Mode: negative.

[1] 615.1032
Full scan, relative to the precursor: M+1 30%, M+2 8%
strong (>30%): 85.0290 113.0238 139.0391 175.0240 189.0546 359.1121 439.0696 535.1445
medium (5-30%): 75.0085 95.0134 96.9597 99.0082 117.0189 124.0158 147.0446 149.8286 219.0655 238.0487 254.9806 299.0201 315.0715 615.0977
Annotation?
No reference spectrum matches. No confident formula. Losses from the precursor: SO3 to 535.1445, C6H8O6 to 439.0696. RT 7.5 min. CE 35.

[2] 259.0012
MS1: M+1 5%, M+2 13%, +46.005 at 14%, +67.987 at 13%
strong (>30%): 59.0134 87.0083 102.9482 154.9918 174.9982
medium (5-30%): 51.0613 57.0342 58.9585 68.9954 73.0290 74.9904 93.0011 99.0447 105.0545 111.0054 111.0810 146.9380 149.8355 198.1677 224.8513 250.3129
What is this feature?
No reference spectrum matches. No confident formula. RT 7.5 min. CE 35.

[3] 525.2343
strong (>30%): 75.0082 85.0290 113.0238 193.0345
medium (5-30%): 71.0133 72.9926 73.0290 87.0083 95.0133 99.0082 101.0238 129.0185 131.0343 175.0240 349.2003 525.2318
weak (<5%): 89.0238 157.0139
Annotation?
Likely formula C26H38O11 ([M-H]-, ion C26H37O11-). The spectrum may be mixed. RT 7.6 min. CE 35.
Structure candidates, most likely first: 15% 11-Oxo-androsterone glucuronide, CC12CC(=O)C3C(CCC4CC(OC5OC(C(=O)O)C(O)C(O)C5O)CCC43C)C1CCC2=O as [M+HCOO]-; 4% CC12CC(=O)C(OC3OC(C(=O)O)C(O)C(O)C3O)CC1CCC1C2CCC2(C)C1CCC2(O)C(=O)O as [M-H]-; 81% not listed
Fragment ions: 71.0133 = C3H3O2-; 72.9926 = C2HO3-; 73.0290 = C3H5O2-; 75.0082 = C2H3O3-; 85.0290 = C4H5O2-; 87.0083 = C3H3O3-; 89.0238 = C3H5O3-; 95.0133 = C5H3O2-; 99.0082 = C4H3O3-; 101.0238 = C4H5O3-; 113.0238 = C5H5O3-; 129.0185 = C5H5O4-; 131.0343 = C5H7O4-; 157.0139 = C6H5O5-; 175.0240 = C6H7O6-; 193.0345 = C6H9O7-; 349.2003 = C20H29O5-; 525.2318 = C26H37O11- precursor

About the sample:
Organism or sample type: Homo sapiens
Acquired on: Thermo Orbitrap Fusion Lumos Tribrid
Treatment: CD19 CAR T cell therapy
Material: bone marrow serum
Clinical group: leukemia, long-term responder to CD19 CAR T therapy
Method: reversed-phase negative
Time: day 28 after CAR T infusion
This injection: sample source: Bone marrow serum
Dataset: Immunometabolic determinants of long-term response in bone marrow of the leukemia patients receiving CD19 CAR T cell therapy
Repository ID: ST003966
